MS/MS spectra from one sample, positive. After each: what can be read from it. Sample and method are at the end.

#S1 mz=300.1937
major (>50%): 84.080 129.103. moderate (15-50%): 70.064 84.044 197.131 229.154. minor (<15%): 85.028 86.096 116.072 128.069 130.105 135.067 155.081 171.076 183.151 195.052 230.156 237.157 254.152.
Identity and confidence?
Best ion formula, uncertain: C14H26N3O4+. Another ion of the same compound would help confirm this. Confidence 0.70. Eluted at 161 s.

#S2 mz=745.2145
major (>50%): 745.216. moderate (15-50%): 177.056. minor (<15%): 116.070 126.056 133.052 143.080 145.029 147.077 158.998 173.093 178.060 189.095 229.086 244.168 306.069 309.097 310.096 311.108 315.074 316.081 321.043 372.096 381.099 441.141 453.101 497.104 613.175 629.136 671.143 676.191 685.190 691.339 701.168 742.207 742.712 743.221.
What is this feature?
Mass differences fit C5H8O4 to 613.175. Ranked ion formulas (unconfirmed): C31H41N2O17S+ (score 0.18, explains 91%). Eluted at 168 s.

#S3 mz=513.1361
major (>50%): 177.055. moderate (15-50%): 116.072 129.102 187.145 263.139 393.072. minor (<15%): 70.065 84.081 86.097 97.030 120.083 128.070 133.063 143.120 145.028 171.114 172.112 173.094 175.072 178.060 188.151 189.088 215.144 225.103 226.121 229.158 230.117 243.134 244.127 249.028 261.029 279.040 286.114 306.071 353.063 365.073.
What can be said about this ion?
Small ions: 143.120 C7H15N2O+, 120.083 C8H10N+, 116.072 C5H10NO2+, 86.097 C5H12N+, 84.081 C5H10N+, 70.065 C4H8N+. Ranked ion formulas (unconfirmed): C21H25N2O13+ (score 0.15, explains 96%). Eluted at 172 s.

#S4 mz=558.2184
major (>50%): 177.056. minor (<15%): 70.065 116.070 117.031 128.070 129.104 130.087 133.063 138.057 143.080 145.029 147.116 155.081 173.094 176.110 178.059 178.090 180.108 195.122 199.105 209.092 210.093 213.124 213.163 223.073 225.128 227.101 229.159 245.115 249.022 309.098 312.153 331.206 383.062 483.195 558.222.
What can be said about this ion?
Small ions: 116.070 C5H10NO2+, 70.065 C4H8N+. Eluted at 173 s.

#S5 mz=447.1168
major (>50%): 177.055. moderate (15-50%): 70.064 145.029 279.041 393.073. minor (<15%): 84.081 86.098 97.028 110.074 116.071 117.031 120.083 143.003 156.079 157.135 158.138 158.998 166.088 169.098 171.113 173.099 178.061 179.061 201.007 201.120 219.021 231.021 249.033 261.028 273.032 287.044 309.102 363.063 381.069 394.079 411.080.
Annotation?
Small ions: 120.083 C8H10N+, 116.071 C5H10NO2+. Eluted at 174 s.

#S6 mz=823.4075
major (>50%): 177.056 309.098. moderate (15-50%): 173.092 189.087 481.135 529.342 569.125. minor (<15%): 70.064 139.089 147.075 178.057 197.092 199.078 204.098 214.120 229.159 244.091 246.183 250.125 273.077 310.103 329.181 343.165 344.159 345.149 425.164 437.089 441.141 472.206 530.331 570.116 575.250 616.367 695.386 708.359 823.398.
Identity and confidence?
Small ions: 139.089 C7H11N2O+, 70.064 C4H8N+. Eluted at 175 s.

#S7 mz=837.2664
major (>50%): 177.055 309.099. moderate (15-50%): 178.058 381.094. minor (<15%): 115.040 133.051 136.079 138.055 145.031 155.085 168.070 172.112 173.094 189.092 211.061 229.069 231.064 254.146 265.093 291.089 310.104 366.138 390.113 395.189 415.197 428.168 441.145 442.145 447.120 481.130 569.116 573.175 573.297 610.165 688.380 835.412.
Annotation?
Main product ions: 309.099 C15H17O7+, 291.089 C15H15O6+, 177.055 C10H9O3+. Best ion formula, uncertain: C35H49O23+. Confidence 0.56. Eluted at 175 s.
Structure candidates for C35H48O23 [M+H]+, most likely first: Cc1cc(=O)oc2cc(OC3OCC(OC4OCC(OC5OCC(OC6OCC(OC7OCC(O)C(O)C7O)C(O)C6O)C(O)C5O)C(O)C4O)C(O)C3O)ccc12 0.21; something else 0.79

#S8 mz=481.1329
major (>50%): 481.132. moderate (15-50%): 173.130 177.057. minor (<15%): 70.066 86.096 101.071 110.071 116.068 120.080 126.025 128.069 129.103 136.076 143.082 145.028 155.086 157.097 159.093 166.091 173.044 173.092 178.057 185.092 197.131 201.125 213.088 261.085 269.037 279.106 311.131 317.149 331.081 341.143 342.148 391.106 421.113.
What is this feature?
Mass differences fit C2H4O2 to 421.113. Small ions: 101.071 C4H9N2O+, 86.096 C5H12N+, 70.066 C4H8N+. Eluted at 176 s.

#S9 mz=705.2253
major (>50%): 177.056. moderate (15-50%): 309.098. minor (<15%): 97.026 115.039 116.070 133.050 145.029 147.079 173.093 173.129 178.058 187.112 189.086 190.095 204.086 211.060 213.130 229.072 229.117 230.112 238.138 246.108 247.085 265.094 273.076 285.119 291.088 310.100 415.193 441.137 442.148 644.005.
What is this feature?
Peaks explained: 309.098 C15H17O7+, 177.056 C10H9O3+, 145.029 C9H5O2+. Best ion formula, uncertain: C30H41O19+. Confidence 0.79. Eluted at 176 s.

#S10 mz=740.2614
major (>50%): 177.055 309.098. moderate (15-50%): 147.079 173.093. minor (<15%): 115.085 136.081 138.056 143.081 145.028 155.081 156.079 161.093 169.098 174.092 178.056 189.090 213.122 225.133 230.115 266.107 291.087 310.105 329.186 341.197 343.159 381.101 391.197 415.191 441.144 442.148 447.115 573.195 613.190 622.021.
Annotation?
Fragment formulas: 309.098 C15H17O7+, 177.055 C10H9O3+. Best ion formula, uncertain: C30H46NO20+. Confidence 0.59. Eluted at 177 s.
Structure candidates for C30H42O20 [M+NH4]+, most likely first: COc1cc(C=CC(=O)OCC2OC(OC3C(OC4OCC(O)C(O)C4O)COC(OC(CO)C(O)C(O)C=O)C3O)C(O)C2O)ccc1O 0.37; COc1cc(C=CC(=O)OCC2OC(OC3C(O)COC(OC4COC(O)C(O)C4O)C3O)C(OC3OCC(O)C(O)C3O)C2O)ccc1O 0.05; COc1cc(C=CC(=O)OCC2OC(OC3C(OC4OCC(OC5OCC(O)C(O)C5O)C(O)C4O)COC(O)C3O)C(O)C2O)ccc1O 0.04; something else 0.54

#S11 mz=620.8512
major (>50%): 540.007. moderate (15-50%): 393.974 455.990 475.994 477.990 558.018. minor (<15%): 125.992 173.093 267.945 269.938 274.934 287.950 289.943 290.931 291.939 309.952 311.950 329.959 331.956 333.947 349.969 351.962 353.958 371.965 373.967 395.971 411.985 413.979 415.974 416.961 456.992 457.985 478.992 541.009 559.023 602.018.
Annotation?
Reads as inorganic or metal-containing ion. Confidence 0.80. Eluted at 183 s.

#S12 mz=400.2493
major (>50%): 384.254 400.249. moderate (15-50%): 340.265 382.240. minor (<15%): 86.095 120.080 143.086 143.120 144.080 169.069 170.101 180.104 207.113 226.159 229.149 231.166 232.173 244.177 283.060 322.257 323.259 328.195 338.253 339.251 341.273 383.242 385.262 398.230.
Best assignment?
Mass differences fit H2O to 382.240. Small ions: 143.120 C7H15N2O+. Eluted at 204 s.

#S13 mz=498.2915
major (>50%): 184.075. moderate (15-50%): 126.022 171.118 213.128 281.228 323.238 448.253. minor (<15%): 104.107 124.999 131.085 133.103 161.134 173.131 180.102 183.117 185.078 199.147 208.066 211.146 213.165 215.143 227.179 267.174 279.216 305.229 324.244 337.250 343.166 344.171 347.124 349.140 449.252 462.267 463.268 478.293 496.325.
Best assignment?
Small ions: 171.118 C13H15+, 161.134 C12H17+, 133.103 C10H13+, 104.107 C5H14NO+. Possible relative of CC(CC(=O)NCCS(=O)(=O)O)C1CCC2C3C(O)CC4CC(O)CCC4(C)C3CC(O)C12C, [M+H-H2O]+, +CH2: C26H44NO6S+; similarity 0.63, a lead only. Eluted at 244 s.

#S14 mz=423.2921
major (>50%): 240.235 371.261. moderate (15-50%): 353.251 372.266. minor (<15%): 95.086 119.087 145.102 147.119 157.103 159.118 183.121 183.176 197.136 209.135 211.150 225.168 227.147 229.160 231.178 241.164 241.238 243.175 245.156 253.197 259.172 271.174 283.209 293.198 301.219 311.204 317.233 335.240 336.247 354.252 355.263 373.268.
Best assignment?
Peaks explained: 353.251 C16H37N2O4S+, 240.235 C15H30NO+. Best ion formula, uncertain: C20H43N2O5S+. Eluted at 307 s.

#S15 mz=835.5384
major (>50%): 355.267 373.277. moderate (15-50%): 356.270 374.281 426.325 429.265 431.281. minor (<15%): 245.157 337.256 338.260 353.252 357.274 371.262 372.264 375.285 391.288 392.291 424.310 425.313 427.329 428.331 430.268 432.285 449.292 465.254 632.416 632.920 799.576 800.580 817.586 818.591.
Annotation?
Best ion formula, uncertain: C48H76NaO10+. A better scan would help confirm this. Confidence 0.80. Eluted at 309 s.
Structure candidates for C24H38O5 [2M+Na]+, most likely first: 7-Ketodeoxycholic acid, CC(CCC(=O)O)C1CCC2C3C(=O)CC4CC(O)CCC4(C)C3CC(O)C12C 0.30; something else 0.70

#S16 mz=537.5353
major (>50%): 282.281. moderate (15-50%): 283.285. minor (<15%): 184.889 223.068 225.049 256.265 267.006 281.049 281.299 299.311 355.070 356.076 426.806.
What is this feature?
Tentatively N-[2-(hexadecanoylamino)ethyl]hexadecanamide, CCCCCCCCCCCCCCCC(=O)NCCNC(=O)CCCCCCCCCCCCCCC or a related isomer (C34H68N2O2, [M+H]+). A better scan would help confirm this. Confidence 0.59. Eluted at 572 s.
Structure candidates for C34H68N2O2 [M+H]+, most likely first: N-[2-(hexadecanoylamino)ethyl]hexadecanamide, CCCCCCCCCCCCCCCC(=O)NCCNC(=O)CCCCCCCCCCCCCCC 0.59; something else 0.41

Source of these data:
Organism: Acinonyx jubatus
MS platform: maXis
Material: feces
Treatment: Special Beef diet
Health: healthy
Project: SEED - Cheetah diet / liver necrosis study
Accession: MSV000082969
